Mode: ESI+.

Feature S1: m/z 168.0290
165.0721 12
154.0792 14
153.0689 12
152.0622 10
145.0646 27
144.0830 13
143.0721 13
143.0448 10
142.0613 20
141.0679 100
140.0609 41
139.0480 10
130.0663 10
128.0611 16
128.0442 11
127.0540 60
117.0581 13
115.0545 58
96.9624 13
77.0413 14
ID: Unknown. RT = 3.3 min

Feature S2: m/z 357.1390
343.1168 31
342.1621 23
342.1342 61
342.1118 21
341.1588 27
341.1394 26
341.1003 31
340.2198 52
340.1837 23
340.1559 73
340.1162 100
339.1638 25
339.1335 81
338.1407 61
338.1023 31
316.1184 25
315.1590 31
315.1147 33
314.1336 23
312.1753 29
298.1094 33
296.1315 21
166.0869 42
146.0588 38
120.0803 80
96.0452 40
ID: Precursor loses HNCO to 314.1336. Small ions: 96.0452 C5H6NO+. RT = 3.3 min

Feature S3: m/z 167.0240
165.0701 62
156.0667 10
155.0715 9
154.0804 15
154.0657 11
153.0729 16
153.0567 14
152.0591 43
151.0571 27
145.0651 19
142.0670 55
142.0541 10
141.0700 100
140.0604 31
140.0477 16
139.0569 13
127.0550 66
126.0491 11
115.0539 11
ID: Small ions: 115.0539 C9H7+. RT = 3.4 min

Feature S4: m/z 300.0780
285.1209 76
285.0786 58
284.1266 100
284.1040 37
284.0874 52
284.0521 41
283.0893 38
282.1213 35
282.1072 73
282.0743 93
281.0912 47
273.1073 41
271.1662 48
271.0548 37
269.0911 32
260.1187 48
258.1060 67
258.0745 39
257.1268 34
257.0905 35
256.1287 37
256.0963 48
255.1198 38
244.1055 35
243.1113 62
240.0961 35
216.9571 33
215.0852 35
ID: Best ion formula, uncertain: C15H11FN3O3+. A better scan would help confirm this. RT = 3.4 min

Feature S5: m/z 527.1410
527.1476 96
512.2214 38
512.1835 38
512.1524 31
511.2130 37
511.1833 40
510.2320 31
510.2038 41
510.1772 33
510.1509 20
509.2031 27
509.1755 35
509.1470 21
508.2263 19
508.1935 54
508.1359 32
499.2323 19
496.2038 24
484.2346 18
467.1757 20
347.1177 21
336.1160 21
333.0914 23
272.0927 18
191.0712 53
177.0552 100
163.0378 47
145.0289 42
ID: Best ion formula, uncertain: C23H27O14+. RT = 3.4 min

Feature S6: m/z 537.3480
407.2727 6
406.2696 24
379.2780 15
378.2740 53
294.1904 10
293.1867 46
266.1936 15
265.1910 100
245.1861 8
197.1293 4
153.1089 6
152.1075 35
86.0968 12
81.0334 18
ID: Small ions: 152.1075 C9H14NO+, 86.0968 C5H12N+. RT = 3.5 min

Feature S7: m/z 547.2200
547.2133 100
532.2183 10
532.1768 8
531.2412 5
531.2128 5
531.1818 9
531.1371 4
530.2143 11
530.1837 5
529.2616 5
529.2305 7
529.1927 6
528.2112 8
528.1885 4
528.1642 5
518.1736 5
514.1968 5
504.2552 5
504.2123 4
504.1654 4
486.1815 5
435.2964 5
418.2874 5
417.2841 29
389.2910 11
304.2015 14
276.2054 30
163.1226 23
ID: Precursor loses HNCO to 504.2123. Small ions: 163.1226 C10H15N2+. RT = 3.5 min

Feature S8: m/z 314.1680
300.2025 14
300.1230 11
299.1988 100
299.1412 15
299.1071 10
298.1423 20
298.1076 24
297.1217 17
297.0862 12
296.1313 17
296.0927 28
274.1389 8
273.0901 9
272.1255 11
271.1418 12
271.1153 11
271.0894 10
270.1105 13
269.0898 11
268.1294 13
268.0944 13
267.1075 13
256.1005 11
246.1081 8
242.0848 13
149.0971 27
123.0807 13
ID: No confident match or formula. RT = 3.5 min

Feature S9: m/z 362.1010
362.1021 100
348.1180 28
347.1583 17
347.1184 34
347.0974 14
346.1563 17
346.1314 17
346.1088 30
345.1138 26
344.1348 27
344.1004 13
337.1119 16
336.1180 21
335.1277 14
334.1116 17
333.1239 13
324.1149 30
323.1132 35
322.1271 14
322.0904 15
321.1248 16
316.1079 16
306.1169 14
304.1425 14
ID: Best ion formula, uncertain: C19H17NNaO5+. This ion alone may not settle the call. RT = 3.6 min

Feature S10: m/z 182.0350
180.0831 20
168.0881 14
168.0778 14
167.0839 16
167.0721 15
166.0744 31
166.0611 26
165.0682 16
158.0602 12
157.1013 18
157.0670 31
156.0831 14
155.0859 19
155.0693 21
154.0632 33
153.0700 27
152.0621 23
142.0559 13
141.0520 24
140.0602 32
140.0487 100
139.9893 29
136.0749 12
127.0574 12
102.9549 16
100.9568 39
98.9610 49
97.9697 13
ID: Not annotated. RT = 3.6 min

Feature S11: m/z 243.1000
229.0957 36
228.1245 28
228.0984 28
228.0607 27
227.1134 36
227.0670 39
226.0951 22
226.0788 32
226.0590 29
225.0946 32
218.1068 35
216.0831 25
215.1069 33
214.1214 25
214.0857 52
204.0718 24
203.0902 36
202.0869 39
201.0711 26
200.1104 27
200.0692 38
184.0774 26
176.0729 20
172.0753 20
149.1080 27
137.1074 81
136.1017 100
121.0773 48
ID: Small ions: 149.1080 C9H13N2+, 137.1074 C8H13N2+. RT = 3.8 min

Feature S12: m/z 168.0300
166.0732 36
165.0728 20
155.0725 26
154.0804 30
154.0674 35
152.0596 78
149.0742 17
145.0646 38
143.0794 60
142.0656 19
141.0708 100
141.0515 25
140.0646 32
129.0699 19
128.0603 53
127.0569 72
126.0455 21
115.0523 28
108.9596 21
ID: Unassigned. RT = 3.8 min

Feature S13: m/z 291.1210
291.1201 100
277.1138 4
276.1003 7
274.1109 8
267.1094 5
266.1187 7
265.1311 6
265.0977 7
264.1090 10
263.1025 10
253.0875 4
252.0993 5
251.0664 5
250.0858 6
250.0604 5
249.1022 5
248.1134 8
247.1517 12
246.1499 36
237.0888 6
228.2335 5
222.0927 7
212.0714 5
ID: Precursor loses HCN to 264.1090, 3 H2O to 237.0888. RT = 3.8 min

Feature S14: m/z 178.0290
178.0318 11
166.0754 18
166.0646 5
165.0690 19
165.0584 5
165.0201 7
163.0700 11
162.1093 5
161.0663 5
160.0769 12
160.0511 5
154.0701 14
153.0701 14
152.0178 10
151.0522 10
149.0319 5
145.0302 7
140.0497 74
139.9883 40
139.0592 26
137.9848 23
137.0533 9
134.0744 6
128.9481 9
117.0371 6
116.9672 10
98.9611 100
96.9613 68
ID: Likely inorganic or metal-containing ion. (p = 0.80). RT = 3.9 min

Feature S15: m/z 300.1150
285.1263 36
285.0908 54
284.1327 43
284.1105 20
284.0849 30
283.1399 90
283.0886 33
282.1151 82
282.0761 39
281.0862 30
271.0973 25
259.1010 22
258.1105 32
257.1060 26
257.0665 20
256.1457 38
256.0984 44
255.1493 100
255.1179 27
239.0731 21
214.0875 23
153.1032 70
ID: Precursor loses NH3 to 283.0886. Small ions: 153.1032 C8H13N2O+. RT = 3.9 min

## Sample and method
Source: Lecanicillium psalliotae
Instrument: Xevo TQ MS
Study design: Pure cultures of the hyperparasitic fungus Lecanicillium psalliotae were grown on different solid substrates (oats, brown rice, white rice, coffee) to compare their metabolite profiles. Runs include blanks and a pooled QC.
Sample: strain: H35; medium: coffee
Data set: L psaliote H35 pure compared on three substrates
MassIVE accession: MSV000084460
